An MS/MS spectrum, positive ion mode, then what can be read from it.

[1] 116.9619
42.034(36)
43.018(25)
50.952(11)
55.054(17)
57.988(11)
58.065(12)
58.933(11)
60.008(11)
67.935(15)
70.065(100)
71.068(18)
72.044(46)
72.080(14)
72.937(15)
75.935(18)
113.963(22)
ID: No confident formula. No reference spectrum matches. Retention time: 13.4 min. Energy setting: 35.

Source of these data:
Sample origin: Homo sapiens
MS platform: Thermo Orbitrap Fusion Lumos Tribrid
Study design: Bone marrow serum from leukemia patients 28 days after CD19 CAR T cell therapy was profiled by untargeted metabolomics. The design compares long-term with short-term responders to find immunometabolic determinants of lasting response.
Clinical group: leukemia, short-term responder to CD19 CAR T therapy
Time: day 28 after CAR T infusion
Material: bone marrow serum
Method: reversed-phase positive
Treatment: CD19 CAR T cell therapy
Dataset: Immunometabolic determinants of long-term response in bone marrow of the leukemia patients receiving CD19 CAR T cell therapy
